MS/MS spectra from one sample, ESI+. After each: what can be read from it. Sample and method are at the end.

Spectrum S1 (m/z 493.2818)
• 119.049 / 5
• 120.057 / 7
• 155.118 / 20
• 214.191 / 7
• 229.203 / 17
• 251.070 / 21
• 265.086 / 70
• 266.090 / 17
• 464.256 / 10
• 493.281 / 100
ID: [M+H]+ of C28H36N4O4; a weak lead is O=C1C2c3cc(ccc3OC2c2ccc(O)cc2)C2CC(O)=NCCCN1CCCCNCCCN2 or something close to it. Estimated probability 0.51. RT 3.4 min.
Peaks:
- 119.049 C8H7O+
- 155.118 C8H15N2O+
- 214.191 C11H24N3O+
- 229.203 C11H25N4O+
- 251.070 C16H11O3+
- 265.086 C17H13O3+
- 464.256 C27H34N3O4+ (CH3N lost)
- 493.281 C28H37N4O4+ precursor
Ranked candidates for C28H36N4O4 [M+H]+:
- O=C1C2c3cc(ccc3OC2c2ccc(O)cc2)C2CC(O)=NCCCN1CCCCNCCCN2 (35%)
- O=C1CC2NCCCNCCCCN(CCCN1)C(=O)C=Cc1ccc(O)c(c1)Oc1ccc2cc1 (12%)
- O=C1CC2NCCCNCCCCN(CCCN1)C(=O)C1c3c(cccc32)OC1c1ccc(O)cc1 (11%)
- O=C1CC2NCCCCNCCCN(CCCN1)C(=O)C1c3cc2ccc3OC1c1ccc(O)cc1 (6%)
- none of these (36%)

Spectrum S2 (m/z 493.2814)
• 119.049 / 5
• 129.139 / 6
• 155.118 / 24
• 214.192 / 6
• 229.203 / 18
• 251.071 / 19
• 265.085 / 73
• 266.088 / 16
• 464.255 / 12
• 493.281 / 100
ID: [M+H]+ of C28H36N4O4; a weak lead is O=C1C2c3cc(ccc3OC2c2ccc(O)cc2)C2CC(O)=NCCCN1CCCCNCCCN2 or something close to it. Estimated probability 0.51. RT 3.5 min.
Peaks:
- 119.049 C8H7O+
- 129.139 C7H17N2+
- 155.118 C8H15N2O+
- 214.192 C11H24N3O+
- 229.203 C11H25N4O+
- 251.071 C16H11O3+
- 464.255 C27H34N3O4+ (CH3N lost)
- 493.281 C28H37N4O4+ precursor
Ranked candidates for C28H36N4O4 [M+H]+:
- O=C1C2c3cc(ccc3OC2c2ccc(O)cc2)C2CC(O)=NCCCN1CCCCNCCCN2 (35%)
- O=C1CC2NCCCNCCCCN(CCCN1)C(=O)C=Cc1ccc(O)c(c1)Oc1ccc2cc1 (12%)
- O=C1CC2NCCCNCCCCN(CCCN1)C(=O)C1c3c(cccc32)OC1c1ccc(O)cc1 (11%)
- O=C1CC2NCCCCNCCCN(CCCN1)C(=O)C1c3cc2ccc3OC1c1ccc(O)cc1 (6%)
- none of these (36%)

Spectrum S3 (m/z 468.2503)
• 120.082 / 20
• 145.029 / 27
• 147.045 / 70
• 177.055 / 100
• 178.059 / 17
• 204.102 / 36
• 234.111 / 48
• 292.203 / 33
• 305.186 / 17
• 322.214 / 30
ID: [M+H]+ of C26H33N3O5; a weak lead is COc1cc(C=CC(=O)NCCCCN(CCCN)C(=O)C=Cc2ccc(O)cc2)ccc1O or something close to it. Likely class: Cinnamic acids and derivatives. Estimated probability 0.53. RT 3.9 min.
Peaks:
- 120.082 C8H10N+
- 145.029 C9H5O2+
- 147.045 C9H7O2+
- 177.055 C10H9O3+
- 204.102 C12H14NO2+
- 292.203 C16H26N3O2+
- 305.186 C17H25N2O3+
- 322.214 C17H28N3O3+
Ranked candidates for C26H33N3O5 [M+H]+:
- COc1cc(C=CC(=O)NCCCCN(CCCN)C(=O)C=Cc2ccc(O)cc2)ccc1O (12%)
- COc1cc(C=CC(=O)NCCCCNCCCNC(=O)C=Cc2ccc(O)cc2)ccc1O (11%)
- COc1cc(C=CC(=O)N(CCCCN)CCCNC(=O)C=Cc2ccc(O)cc2)ccc1O (10%)
- COc1cc(C=CC(=O)NCCCNCCCCNC(=O)C=Cc2ccc(O)cc2)ccc1O (5%)
- none of these (62%)

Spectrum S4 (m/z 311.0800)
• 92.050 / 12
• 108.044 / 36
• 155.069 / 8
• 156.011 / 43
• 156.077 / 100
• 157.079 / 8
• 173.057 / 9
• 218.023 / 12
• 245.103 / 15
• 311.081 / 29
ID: Likely Sulfadimethoxine, COc1cc(NS(=O)(=O)c2ccc(N)cc2)nc(OC)n1 (C12H14N4O4S, [M+H]+). Likely class: Benzene and substituted derivatives. Estimated probability 0.79. RT 4.4 min.
Peaks:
- 92.050 C6H6N+ from *c1ccc(N)cc1
- 108.044 C6H6NO+
- 156.011 C6H6NO2S+ from *S(=O)(=O)c1ccc(N)cc1
- 156.077 C6H10N3O2+ from *Nc1cc(OC)nc(OC)n1
- 173.057 C6H9N2O4+
- 218.023 C6H8N3O4S+ from *S(=O)(=O)Nc1cc(OC)nc(OC)n1
- 245.103 C12H13N4O2+ (H2O2S lost)
- 311.081 C12H15N4O4S+ precursor
Ranked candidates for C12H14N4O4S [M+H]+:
- Sulfadimethoxine, COc1cc(NS(=O)(=O)c2ccc(N)cc2)nc(OC)n1 (79%)
- sulphamoprine, COc1cc(OC)nc(NS(=O)(=O)c2ccc(N)cc2)n1 (9%)
- Sulfadoxine, COc1ncnc(NS(=O)(=O)c2ccc(N)cc2)c1OC (5%)
- none of these (7%)

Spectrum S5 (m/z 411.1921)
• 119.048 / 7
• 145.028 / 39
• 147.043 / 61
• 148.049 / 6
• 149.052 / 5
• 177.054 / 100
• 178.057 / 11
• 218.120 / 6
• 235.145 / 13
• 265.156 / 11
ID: Likely COc1cc(C=CC(=O)NCCCCNC(=O)C=Cc2ccc(O)cc2)ccc1O (C23H26N2O5, [M+H]+). Likely class: Cinnamic acids and derivatives. Estimated probability 0.72. RT 4.4 min.
Peaks:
- 145.028 C9H5O2+
- 147.043 C9H7O2+ coumaroyl acylium
- 177.054 C10H9O3+ feruloyl acylium
- 235.145 C13H19N2O2+ from *NCCCCNC(=O)C=Cc1ccc(O)cc1
- 265.156 C14H21N2O3+
Ranked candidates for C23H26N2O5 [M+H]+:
- COc1cc(C=CC(=O)NCCCCNC(=O)C=Cc2ccc(O)cc2)ccc1O (72%)
- Coumaroyl feruloylputrescine, COc1cc(C=CC(=O)N(CCCCN)C(=O)C=Cc2ccc(O)cc2)ccc1O (4%)
- none of these (24%)

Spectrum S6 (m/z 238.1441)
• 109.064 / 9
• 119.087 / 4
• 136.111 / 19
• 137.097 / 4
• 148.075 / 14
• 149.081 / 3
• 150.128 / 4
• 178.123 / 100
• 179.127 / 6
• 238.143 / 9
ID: Likely formula C13H19NO3 ([M+H]+, ion C13H20NO3+). Estimated probability 0.86. RT 5.4 min.
Peaks:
- 109.064 C7H9O+
- 136.111 C9H14N+
- 148.075 C9H10NO+ (C4H10O2 lost)
- 178.123 C11H16NO+ (C2H4O2 lost)
- 238.143 C13H20NO3+ precursor

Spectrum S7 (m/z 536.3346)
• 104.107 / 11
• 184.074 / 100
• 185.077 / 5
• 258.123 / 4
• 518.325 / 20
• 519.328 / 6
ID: Tentatively the lipid LPC 18:2;O (C26H50NO8P, [M+H]+). Estimated probability 0.91. RT 5.8 min.
Peaks:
- 104.107 C5H14NO+
- 184.074 C5H15NO4P+
- 518.325 C26H49NO7P+ (H2O lost)

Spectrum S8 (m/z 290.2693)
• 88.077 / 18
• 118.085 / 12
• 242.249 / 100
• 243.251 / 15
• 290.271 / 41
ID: Likely formula C16H35NO3 ([M+H]+, ion C16H36NO3+). Likely class: Organonitrogen compounds. Estimated probability 0.81. RT 5.9 min.
Peaks:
- 88.077 C4H10NO+
- 242.249 C15H32NO+ (CH4O2 lost)
- 290.271 C16H36NO3+ precursor
Ranked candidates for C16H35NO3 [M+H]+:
- N,N-bis(2-hydroxyethyl)dodecan-1-amine oxide, CCCCCCCCCCCC[N+]([O-])(CCO)CCO (46%)
- none of these (54%)

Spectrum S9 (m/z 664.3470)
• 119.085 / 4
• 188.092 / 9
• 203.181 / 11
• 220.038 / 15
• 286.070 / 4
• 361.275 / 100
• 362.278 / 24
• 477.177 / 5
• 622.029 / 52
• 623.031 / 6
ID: Likely formula C31H54NO12P ([M+H]+, ion C31H55NO12P+). Estimated probability 0.88. RT 6.6 min.
Peaks:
- 119.085 C9H11+
- 188.092 C8H14NO4+
- 203.181 C15H23+
- 220.038 C7H11NO5P+
- 286.070 C8H17NO8P+
- 361.275 C23H37O3+
Ranked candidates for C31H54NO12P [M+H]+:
- CCCCCC=CCC=CCC=CCC=CCCCC(=O)OC(CO)COP(=O)(O)OCCNCC1(O)OCC(O)C(O)C1O (in silico) (15%)
- CCCCCC=CCC=CCC=CCC=CCCCC(=O)OCC(O)COP(=O)(O)OCCNCC1(O)OCC(O)C(O)C1O (in silico) (6%)
- none of these (79%)

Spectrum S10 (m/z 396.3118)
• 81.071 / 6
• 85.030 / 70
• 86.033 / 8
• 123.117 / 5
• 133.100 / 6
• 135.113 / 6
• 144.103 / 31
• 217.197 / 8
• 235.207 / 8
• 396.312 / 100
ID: The ion is C23H42NO4+. This scan alone may not settle the call. RT 6.6 min.

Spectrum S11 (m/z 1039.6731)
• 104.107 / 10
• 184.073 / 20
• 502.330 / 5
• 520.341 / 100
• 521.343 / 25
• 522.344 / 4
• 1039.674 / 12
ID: Ion formula probably C52H101N2O14P2+. Much of the strong signal is not assigned to this ion. RT 6.8 min.

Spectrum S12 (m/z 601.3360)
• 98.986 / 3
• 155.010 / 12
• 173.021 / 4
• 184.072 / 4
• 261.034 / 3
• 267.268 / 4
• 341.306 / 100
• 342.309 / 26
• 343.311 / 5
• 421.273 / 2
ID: Probably LPI 18:0, C27H53O12P, as [M+H]+. Estimated probability 0.78. RT 7.5 min.
Peaks:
- 155.010 C3H8O5P+
- 341.306 C21H41O3+

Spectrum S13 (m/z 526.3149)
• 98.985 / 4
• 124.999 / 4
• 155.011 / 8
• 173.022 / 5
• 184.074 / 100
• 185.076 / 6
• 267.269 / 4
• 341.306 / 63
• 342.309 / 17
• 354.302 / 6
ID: Tentatively the lipid LPS 18:0 (C24H48NO9P, [M+H]+). Estimated probability 0.58. RT 7.5 min.
Peaks:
- 98.985 H4O4P+
- 155.011 C3H8O5P+
- 173.022 C3H10O6P+
- 184.074 C5H15NO4P+
- 341.306 C21H41O3+
- 354.302 C21H40NO3+

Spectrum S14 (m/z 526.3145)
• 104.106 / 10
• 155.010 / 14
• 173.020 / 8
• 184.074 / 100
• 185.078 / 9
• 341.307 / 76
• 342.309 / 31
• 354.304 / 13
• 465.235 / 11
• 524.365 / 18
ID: Tentatively the lipid LPS 18:0 (C24H48NO9P, [M+H]+). Estimated probability 0.57. RT 7.6 min.
Peaks:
- 155.010 C3H8O5P+
- 173.020 C3H10O6P+
- 184.074 C5H15NO4P+
- 341.307 C21H41O3+

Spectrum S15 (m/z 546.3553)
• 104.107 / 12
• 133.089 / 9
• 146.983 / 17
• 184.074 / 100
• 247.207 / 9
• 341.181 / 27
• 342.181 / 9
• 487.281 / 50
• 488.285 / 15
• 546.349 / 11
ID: The ion is C26H54NNaO7P+. Likely class: Glycerophospholipids. This scan alone may not settle the call. Estimated probability 0.96. RT 7.7 min.
Peaks:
- 104.107 C5H14NO+
- 247.207 C17H27O+
- 342.181 C15H30NNaO4P+
- 487.281 C23H45NaO7P+ (C3H9N lost)
- 546.349 C26H54NNaO7P+ precursor

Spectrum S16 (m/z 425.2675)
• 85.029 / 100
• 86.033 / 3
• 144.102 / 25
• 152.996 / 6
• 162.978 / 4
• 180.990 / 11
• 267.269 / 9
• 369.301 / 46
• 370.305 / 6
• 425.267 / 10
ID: Likely formula C27H36O4 ([M+H]+, ion C27H37O4+). This scan alone may not settle the call. Estimated probability 0.73. RT 8.0 min.
Peaks:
- 85.029 C4H5O2+
- 425.267 C27H37O4+ precursor

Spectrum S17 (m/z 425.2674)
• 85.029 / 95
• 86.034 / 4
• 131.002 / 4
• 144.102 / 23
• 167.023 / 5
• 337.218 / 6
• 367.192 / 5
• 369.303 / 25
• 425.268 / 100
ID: Ion formula probably C27H37O4+. This scan alone may not settle the call. Estimated probability 0.70. RT 8.1 min.
Peaks:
- 85.029 C4H5O2+
- 337.218 C23H29O2+ (C4H8O2 lost)
- 367.192 C23H27O4+ (C4H10 lost)
- 425.268 C27H37O4+ precursor

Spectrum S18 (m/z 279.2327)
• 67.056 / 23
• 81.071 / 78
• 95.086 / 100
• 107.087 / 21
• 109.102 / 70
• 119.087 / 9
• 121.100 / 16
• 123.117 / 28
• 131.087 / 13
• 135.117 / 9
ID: Probably FA 18:3, C18H30O2, as [M+H]+. Estimated probability 0.82. RT 8.2 min.
Peaks:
- 81.071 C6H9+
- 95.086 C7H11+
- 109.102 C8H13+
- 123.117 C9H15+
- 135.117 C10H15+

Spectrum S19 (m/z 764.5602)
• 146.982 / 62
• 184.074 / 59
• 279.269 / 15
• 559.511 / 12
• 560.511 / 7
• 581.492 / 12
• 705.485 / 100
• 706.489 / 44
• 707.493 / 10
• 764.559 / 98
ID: Ion formula probably C42H80NNaO7P+. Estimated probability 0.64. RT 8.6 min.
Peaks:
- 146.982 C2H5NaO4P+
- 279.269 C19H35O+
- 559.511 C37H67O3+
- 705.485 C39H71NaO7P+ (C3H9N lost)
- 764.559 C42H80NNaO7P+ precursor

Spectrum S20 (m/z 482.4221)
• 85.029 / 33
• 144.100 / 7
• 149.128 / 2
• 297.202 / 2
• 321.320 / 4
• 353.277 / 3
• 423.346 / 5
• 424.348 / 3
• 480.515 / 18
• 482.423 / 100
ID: Tentatively the lipid CAR 22:1 (C29H56NO4, [M]+). This scan alone may not settle the call. Estimated probability 0.55. RT 8.7 min.
Peaks:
- 85.029 C4H5O2+
- 423.346 C26H47O4+ (C3H9N lost)
- 482.423 C29H56NO4+ precursor

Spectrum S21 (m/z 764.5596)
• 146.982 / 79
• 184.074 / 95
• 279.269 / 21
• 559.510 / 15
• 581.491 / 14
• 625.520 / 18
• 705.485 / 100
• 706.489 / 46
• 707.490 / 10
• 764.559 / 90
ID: Ion formula probably C42H80NNaO7P+. Estimated probability 0.64. RT 9.1 min.
Peaks:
- 146.982 C2H5NaO4P+
- 279.269 C19H35O+
- 705.485 C39H71NaO7P+ (C3H9N lost)
- 764.559 C42H80NNaO7P+ precursor

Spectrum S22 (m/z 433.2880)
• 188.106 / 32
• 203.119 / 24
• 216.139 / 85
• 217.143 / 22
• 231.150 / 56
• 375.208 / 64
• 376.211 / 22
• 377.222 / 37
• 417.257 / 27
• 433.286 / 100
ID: Likely CCOc1ccc2c(c1)C(C)=CC(C)(C)N2c1cc(OCC)cc2c1NC(C)(C)C=C2C (C28H36N2O2, [M+H]+). Likely class: Quinolines and derivatives. Estimated probability 0.71. RT 9.3 min.
Peaks:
- 188.106 C12H14NO+
- 203.119 C12H15N2O+
- 216.139 C14H18NO+
- 231.150 C14H19N2O+
- 375.208 C24H27N2O2+ (C4H10 lost)
- 377.222 C24H29N2O2+ (C4H8 lost)
- 417.257 C27H33N2O2+ (CH4 lost)
- 433.286 C28H37N2O2+ precursor
Ranked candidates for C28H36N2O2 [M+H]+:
- CCOc1ccc2c(c1)C(C)=CC(C)(C)N2c1cc(OCC)cc2c1NC(C)(C)C=C2C (71%)
- none of these (29%)

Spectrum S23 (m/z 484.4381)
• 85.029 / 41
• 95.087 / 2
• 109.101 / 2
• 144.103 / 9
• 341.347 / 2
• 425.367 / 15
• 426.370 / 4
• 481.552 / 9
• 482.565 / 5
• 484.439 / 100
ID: The ion is C29H58NO4+. Likely class: Fatty Acyls. This scan alone may not settle the call. Estimated probability 0.94. RT 9.4 min.
Peaks:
- 85.029 C4H5O2+
- 95.087 C7H11+
- 109.101 C8H13+
- 144.103 C7H14NO2+
- 484.439 C29H58NO4+ precursor

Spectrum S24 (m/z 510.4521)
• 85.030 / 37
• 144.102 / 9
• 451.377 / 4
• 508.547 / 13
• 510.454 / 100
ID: The ion is C31H60NO4+. RT 9.5 min.

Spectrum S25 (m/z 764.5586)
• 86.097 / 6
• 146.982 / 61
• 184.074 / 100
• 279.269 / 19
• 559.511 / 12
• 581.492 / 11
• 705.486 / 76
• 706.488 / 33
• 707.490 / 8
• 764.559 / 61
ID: Ion formula probably C42H80NNaO7P+. Estimated probability 0.64. RT 9.6 min.
Peaks:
- 86.097 C5H12N+
- 146.982 C2H5NaO4P+
- 279.269 C19H35O+
- 559.511 C37H67O3+
- 705.486 C39H71NaO7P+ (C3H9N lost)
- 764.559 C42H80NNaO7P+ precursor

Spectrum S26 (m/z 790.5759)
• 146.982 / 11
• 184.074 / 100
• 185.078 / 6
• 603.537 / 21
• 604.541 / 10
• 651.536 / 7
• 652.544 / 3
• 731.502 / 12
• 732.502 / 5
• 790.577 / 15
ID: Ion formula probably C44H82NNaO7P+. Likely class: Glycerophospholipids. This scan alone may not settle the call. Estimated probability 0.73. RT 9.6 min.
Peaks:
- 146.982 C2H5NaO4P+
- 731.502 C41H73NaO7P+ (C3H9N lost)
- 790.577 C44H82NNaO7P+ precursor

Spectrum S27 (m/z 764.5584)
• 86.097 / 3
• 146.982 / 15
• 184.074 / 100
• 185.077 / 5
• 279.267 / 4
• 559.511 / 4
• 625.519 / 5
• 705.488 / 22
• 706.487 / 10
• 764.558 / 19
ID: Ion formula probably C42H80NNaO7P+. Estimated probability 0.64. RT 9.6 min.
Peaks:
- 146.982 C2H5NaO4P+
- 705.488 C39H71NaO7P+ (C3H9N lost)

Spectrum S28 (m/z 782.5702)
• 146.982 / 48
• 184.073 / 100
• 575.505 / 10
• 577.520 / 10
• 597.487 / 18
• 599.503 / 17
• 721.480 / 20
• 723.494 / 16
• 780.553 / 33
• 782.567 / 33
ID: Ion formula probably C42H82NNaO8P+. Estimated probability 0.86. RT 10.4 min.
Peaks:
- 146.982 C2H5NaO4P+
- 723.494 C39H73NaO8P+ (C3H9N lost)
- 782.567 C42H82NNaO8P+ precursor

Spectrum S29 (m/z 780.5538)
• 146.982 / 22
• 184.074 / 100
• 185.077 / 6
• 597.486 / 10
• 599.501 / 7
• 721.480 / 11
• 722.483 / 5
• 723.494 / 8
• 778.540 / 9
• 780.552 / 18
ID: Ion formula probably C42H80NNaO8P+. Likely class: Glycerophospholipids. Estimated probability 0.62. RT 10.4 min.
Peaks:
- 146.982 C2H5NaO4P+
- 599.501 C37H68NaO4+
- 721.480 C39H71NaO8P+ (C3H9N lost)
- 723.494 C39H73NaO8P+ (C3H7N lost)
- 780.552 C42H80NNaO8P+ precursor

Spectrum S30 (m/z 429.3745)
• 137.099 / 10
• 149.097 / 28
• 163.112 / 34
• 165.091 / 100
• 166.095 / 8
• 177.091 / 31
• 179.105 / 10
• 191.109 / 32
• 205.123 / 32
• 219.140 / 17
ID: The ion is C29H49O2+. Likely class: Prenol lipids. This scan alone may not settle the call. Estimated probability 0.94. RT 10.6 min.
Peaks:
- 149.097 C10H13O+
- 163.112 C11H15O+
- 165.091 C10H13O2+
- 177.091 C11H13O2+
- 205.123 C13H17O2+
Ranked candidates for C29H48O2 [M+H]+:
- C=C(C)CCCC(C)CCCC(C)CCCC1(C)CCc2c(C)c(O)c(C)c(C)c2O1 (30%)
- C=C(C)C(CCC(C)CCCC(C)C)CCC1(C)CCc2c(C)c(O)c(C)c(C)c2O1 (3%)
- none of these (67%)

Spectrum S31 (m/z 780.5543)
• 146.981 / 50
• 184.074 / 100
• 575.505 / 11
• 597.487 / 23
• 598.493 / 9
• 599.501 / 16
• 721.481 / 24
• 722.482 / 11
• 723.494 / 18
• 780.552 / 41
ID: Ion formula probably C42H80NNaO8P+. Likely class: Glycerophospholipids. Estimated probability 0.62. RT 10.6 min.
Peaks:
- 146.981 C2H5NaO4P+
- 598.493 C33H70NNaO4P+
- 599.501 C37H68NaO4+
- 721.481 C39H71NaO8P+ (C3H9N lost)
- 723.494 C39H73NaO8P+ (C3H7N lost)
- 780.552 C42H80NNaO8P+ precursor

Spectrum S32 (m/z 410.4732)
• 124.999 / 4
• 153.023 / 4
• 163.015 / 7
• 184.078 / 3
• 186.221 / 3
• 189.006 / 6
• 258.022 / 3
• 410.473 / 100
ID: Ion formula probably C28H60N+. This scan alone may not settle the call. RT 10.6 min.

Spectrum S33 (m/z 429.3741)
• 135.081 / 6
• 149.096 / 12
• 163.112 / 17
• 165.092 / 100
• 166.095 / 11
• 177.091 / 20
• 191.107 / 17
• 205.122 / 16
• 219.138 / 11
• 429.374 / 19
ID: Likely formula C29H48O2 ([M+H]+, ion C29H49O2+). Likely class: Prenol lipids. Estimated probability 0.72. RT 10.7 min.
Peaks:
- 135.081 C9H11O+
- 149.096 C10H13O+
- 163.112 C11H15O+
- 165.092 C10H13O2+
- 177.091 C11H13O2+
- 191.107 C12H15O2+
- 205.122 C13H17O2+
- 219.138 C14H19O2+
- 429.374 C29H49O2+ precursor
Ranked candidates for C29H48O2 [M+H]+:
- C=C(C)CCCC(C)CCCC(C)CCCC1(C)CCc2c(C)c(O)c(C)c(C)c2O1 (30%)
- C=C(C)C(CCC(C)CCCC(C)C)CCC1(C)CCc2c(C)c(O)c(C)c(C)c2O1 (3%)
- none of these (67%)

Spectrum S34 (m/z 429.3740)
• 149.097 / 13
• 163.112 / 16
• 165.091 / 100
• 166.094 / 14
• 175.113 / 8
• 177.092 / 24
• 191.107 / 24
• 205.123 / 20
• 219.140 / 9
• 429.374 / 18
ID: Likely formula C29H48O2 ([M+H]+, ion C29H49O2+). Likely class: Prenol lipids. Estimated probability 0.72. RT 10.7 min.
Peaks:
- 149.097 C10H13O+
- 163.112 C11H15O+
- 165.091 C10H13O2+
- 177.092 C11H13O2+
- 191.107 C12H15O2+
- 205.123 C13H17O2+
- 429.374 C29H49O2+ precursor
Ranked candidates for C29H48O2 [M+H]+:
- C=C(C)CCCC(C)CCCC(C)CCCC1(C)CCc2c(C)c(O)c(C)c(C)c2O1 (30%)
- C=C(C)C(CCC(C)CCCC(C)C)CCC1(C)CCc2c(C)c(O)c(C)c(C)c2O1 (3%)
- none of these (67%)

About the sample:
Source given for the study: food metagenome
Instrument: maXis
Sample: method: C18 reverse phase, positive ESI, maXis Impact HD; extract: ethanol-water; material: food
Data set: GFOP - Food - Plate1-26;28
Accession: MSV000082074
